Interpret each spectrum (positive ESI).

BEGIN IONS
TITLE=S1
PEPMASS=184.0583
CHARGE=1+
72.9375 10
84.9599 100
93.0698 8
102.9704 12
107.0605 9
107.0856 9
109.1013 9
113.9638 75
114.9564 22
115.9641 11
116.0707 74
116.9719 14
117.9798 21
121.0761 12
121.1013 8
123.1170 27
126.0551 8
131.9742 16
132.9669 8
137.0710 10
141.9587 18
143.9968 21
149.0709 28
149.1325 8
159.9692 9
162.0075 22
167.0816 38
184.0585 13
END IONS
Best ion formula, uncertain: C6H11NNaO4+. This scan alone may not settle the call. Much of the strong signal is not assigned to this ion. It comes off at 216 s.

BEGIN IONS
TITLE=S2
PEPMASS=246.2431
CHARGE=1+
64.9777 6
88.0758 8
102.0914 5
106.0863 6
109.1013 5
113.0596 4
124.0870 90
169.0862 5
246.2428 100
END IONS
Composition C14H32NO2+; not identified further. It comes off at 222 s.

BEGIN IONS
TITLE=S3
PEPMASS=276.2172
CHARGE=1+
67.0546 13 C5H7+
89.0598 100
90.9767 5
99.9745 4
107.0702 7 C4H11O3+
133.0860 27
145.8685 5
151.0966 99 C6H15O4+
152.1002 8
157.0498 6
192.2000 5
257.9846 5
END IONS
Best ion formula, uncertain: C14H30NO4+. Estimated probability 0.83. It comes off at 236 s.
Candidates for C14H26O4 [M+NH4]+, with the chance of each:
  2-[2-(2-octa-2,7-dienoxyethoxy)ethoxy]ethanol, C=CCCCC=CCOCCOCCOCCO 0.17
  none of these 0.83

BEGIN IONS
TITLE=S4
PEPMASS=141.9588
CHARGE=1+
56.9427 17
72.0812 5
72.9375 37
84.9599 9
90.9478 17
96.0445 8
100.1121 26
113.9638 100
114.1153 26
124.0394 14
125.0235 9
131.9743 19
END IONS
Likely inorganic or metal-containing ion. Estimated probability 0.80. It comes off at 228 s.

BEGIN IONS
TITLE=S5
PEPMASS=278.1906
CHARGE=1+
54.0090 5
57.0703 12 C4H9+
59.0298 4
80.9481 42
84.0810 10 C5H10N+
91.0543 38 C7H7+
92.0636 7
105.0701 30 C8H9+
117.0699 37 C9H9+
132.1620 6
149.0236 51
189.8381 6
191.0857 16 C15H11+ loss of C5H13N
218.1093 9 C17H14+•
233.1327 44 C18H17+ loss of C2H7N
234.1366 9
278.1905 100 C20H24N+ precursor
END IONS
Composition C20H24N+; not identified further. Likely class: Dibenzocycloheptenes. Estimated probability 1.00. It comes off at 216 s.

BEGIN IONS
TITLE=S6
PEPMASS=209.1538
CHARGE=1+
55.0547 5 C4H7+
57.0704 14 C4H9+
59.0497 9 C3H7O+
65.0743 5
73.0287 15 C3H5O2+
80.9481 40
82.9450 6
84.9843 5
101.9925 6
111.0443 7 C6H7O2+ loss of C7H14
114.1300 5
123.0804 19 C8H11O+ loss of C5H10O
133.1011 6 C10H13+ loss of C3H8O2
136.0755 8
139.0927 5
151.0386 6
151.1123 6 C10H15O+ loss of C3H6O
153.0912 15 C9H13O2+ loss of C4H8
167.1059 6 C10H15O2+ loss of C3H6
168.0654 6
192.1022 8
209.1538 100 C13H21O2+ precursor
END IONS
C13H21O2+; most likely C13H20O2 as [M+H]+. No structure assigned. Estimated probability 0.82. It comes off at 214 s.
Candidates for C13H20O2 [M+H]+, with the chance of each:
  4-Heptyloxyphenol, CCCCCCCOc1ccc(O)cc1 0.32
  CC(=O)C=CC12OC1(C)CCCC2(C)C 0.11
  1-butoxy-4-propoxybenzene, CCCCOc1ccc(OCCC)cc1 0.03
  none of these 0.54

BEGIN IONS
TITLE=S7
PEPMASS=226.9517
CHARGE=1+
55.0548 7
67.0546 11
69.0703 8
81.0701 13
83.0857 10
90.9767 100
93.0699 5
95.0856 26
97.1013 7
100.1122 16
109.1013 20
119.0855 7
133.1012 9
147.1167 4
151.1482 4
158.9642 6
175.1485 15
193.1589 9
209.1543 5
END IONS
Likely salt cluster ion: C3H3O6Na4+. Estimated probability 0.97. It comes off at 230 s.

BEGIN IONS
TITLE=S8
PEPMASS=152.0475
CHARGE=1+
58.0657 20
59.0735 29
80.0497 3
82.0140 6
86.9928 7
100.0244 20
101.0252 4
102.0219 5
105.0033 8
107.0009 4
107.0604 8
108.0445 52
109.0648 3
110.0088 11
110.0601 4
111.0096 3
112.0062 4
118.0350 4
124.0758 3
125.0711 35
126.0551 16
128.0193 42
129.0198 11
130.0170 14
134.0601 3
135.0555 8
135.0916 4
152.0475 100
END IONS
Small ions: 108.0445 C6H6NO+, 80.0497 C5H6N+, 58.0657 C3H8N+. Formula: undetermined. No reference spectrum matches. It comes off at 215 s.

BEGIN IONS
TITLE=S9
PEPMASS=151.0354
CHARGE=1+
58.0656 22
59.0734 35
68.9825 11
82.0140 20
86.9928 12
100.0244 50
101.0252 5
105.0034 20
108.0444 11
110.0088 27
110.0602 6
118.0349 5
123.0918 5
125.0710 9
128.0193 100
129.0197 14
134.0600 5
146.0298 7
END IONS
Likely magnesium adduct ion: MgC5H7N2O2+. This scan alone may not settle the call. Estimated probability 0.77. It comes off at 225 s.

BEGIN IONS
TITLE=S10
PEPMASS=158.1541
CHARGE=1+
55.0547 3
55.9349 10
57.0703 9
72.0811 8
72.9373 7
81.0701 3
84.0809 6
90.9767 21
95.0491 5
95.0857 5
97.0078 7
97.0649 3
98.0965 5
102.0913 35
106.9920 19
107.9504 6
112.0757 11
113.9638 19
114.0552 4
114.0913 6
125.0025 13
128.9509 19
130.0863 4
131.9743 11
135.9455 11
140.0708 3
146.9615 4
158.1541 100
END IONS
C9H20NO+; most likely C9H19NO as [M+H]+. No structure assigned. It comes off at 232 s.

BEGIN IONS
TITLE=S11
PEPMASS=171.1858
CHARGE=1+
55.0547 5 C4H7+
67.0546 8 C5H7+
72.0447 15
72.0811 7 C4H10N+ loss of C6H13N
83.0858 5 C6H11+ loss of C4H12N2
84.9598 4
88.9527 19
89.0712 18
93.0700 5 C7H9+ loss of C3H14N2
98.0600 5
100.1121 100 C6H14N+ loss of C4H9N
101.1155 6
109.1013 5
111.0441 5
111.0555 6
111.0805 5
113.1074 5 C6H13N2+ loss of C4H10
126.0551 24
126.0914 5
127.0390 15
130.9664 5
138.0552 4
142.1466 16
144.0653 5
153.0660 8
171.1858 7 C10H23N2+ precursor
END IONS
C10H23N2+; most likely C10H22N2 as [M+H]+. No structure assigned. This scan alone may not settle the call. Estimated probability 0.84. It comes off at 238 s.

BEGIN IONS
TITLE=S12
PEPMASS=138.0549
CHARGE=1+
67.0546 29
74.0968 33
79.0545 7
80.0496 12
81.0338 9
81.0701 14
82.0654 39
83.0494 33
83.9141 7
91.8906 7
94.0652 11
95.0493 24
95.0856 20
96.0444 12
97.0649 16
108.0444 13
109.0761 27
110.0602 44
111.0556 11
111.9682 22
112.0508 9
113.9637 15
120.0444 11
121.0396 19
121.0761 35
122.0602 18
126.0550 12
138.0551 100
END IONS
Composition C7H8NO2+; not identified further. It comes off at 214 s.

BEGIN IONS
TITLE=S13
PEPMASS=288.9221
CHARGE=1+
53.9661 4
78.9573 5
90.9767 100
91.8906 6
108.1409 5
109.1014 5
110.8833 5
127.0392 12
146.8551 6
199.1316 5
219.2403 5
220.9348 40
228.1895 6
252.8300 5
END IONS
Likely inorganic or metal-containing ion. Estimated probability 0.80. It comes off at 236 s.

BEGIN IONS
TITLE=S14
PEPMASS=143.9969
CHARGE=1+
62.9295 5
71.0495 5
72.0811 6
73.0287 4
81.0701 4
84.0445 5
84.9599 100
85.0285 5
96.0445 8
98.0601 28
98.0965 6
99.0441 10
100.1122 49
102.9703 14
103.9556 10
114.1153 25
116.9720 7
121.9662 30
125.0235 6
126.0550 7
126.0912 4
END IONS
Likely inorganic or metal-containing ion. This scan alone may not settle the call. Estimated probability 0.78. It comes off at 219 s.

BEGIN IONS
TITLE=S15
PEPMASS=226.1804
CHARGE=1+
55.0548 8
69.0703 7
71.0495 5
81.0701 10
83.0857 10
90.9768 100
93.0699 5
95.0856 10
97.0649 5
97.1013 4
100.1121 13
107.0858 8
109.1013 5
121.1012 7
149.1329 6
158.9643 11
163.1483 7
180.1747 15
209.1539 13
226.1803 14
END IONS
Best ion formula, uncertain: C13H24NO2+. Much of the strong signal is not assigned to this ion. It comes off at 219 s.

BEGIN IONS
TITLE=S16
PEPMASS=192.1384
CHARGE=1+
58.0656 11 C3H8N+
59.0496 6 C3H7O+
73.0287 7
98.0601 4 C5H8NO+ loss of C7H10
100.0757 7 C5H10NO+ loss of C7H8
119.0492 100 C8H7O+ loss of C4H11N
120.0526 8
128.0194 11
133.0649 6 C9H9O+ loss of C3H9N
135.0442 19
192.1383 84 C12H18NO+ precursor
END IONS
Likely DEET, CCN(CC)C(=O)c1cccc(C)c1 (C12H17NO, [M+H]+). Likely class: Benzene and substituted derivatives. Estimated probability 0.88. It comes off at 227 s.
Candidates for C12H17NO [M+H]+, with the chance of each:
  DEET, CCN(CC)C(=O)c1cccc(C)c1 0.88
  N,N-diethyl-4-methylbenzamide, CCN(CC)C(=O)c1ccc(C)cc1 0.03
  none of these 0.09

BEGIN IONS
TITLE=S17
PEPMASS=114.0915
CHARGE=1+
52.0382 1
55.0548 2 C4H7+ loss of C2H5NO
58.0656 2 C3H8N+ loss of C3H4O
65.9806 1
67.0295 2
67.0546 2 C5H7+ loss of CH5NO
68.0499 3 C4H6N+ loss of C2H6O
69.0338 2 C4H5O+ loss of C2H7N
69.0451 3
69.0702 6 C5H9+ loss of CH3NO
70.0655 6 C4H8N+ loss of C2H4O
71.0294 7
72.0811 14 C4H10N+ loss of C2H2O
72.9375 4
74.0967 5
79.0545 6 C6H7+ loss of H2O + NH3
84.0809 2 C5H10N+ loss of CH2O
85.0762 3
86.0602 6 C4H8NO+ loss of C2H4
90.9477 2
91.8914 3
96.0444 3
96.0809 9 C6H10N+ loss of H2O
97.0650 4 C6H9O+ loss of NH3
105.1195 2
114.0914 100 C6H12NO+ precursor
END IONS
C6H12NO+; most likely C6H11NO as [M+H]+. No structure assigned. Estimated probability 0.85. It comes off at 221 s.
Candidates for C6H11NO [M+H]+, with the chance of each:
  3-iminohexan-2-one, CCCC(=N)C(C)=O 0.08
  2-Acetylpyrrolidine, CC(=O)C1CCCN1 0.05
  5-iminohexan-2-one, CC(=N)CCC(C)=O 0.03
  none of these 0.84

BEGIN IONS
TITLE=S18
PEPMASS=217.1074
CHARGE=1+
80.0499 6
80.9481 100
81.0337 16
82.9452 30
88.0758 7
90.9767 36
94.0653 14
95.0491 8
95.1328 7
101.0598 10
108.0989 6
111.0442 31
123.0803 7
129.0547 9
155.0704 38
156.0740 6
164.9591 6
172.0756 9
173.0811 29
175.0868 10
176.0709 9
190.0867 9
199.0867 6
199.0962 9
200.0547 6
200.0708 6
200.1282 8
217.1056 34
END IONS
Best ion formula, uncertain: C10H17O5+. This spectrum alone may not be enough to confirm it. Much of the strong signal is not assigned to this ion. It comes off at 231 s.

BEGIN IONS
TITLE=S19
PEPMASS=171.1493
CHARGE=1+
55.0547 5 C4H7+
67.0546 8 C5H7+
71.0495 5 C4H7O+
72.0447 10 C3H6NO+ loss of C6H13N
88.9527 22
89.0711 13 C3H9N2O+ loss of C6H10
93.0700 4 C7H9+ loss of C2H10N2O
98.0601 5 C5H8NO+ loss of C4H11N
100.1122 100 C6H14N+ loss of C3H5NO
101.1155 5
109.0285 9
109.1013 8 C8H13+ loss of CH6N2O
111.0443 5
111.0805 7 C7H11O+ loss of C2H8N2
112.0759 4 C6H10NO+ loss of C3H9N
113.1074 6 C6H13N2+ loss of C3H6O
125.0960 5 C8H13O+ loss of CH6N2
126.0551 32
126.0913 5 C7H12NO+ loss of C2H7N
127.0389 15
138.0548 9
142.1465 17
144.0655 9
153.0660 13
171.1494 16 C9H19N2O+ precursor
END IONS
C9H19N2O+; most likely C9H18N2O as [M+H]+. No structure assigned. Estimated probability 0.90. It comes off at 232 s.

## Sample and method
Instrument: Q Exactive
Study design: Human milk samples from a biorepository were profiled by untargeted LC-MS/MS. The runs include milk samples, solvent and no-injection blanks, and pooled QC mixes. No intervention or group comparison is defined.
Method: no injection blank
Run type: blank
Tags: Human milk, Breastmilk
Repository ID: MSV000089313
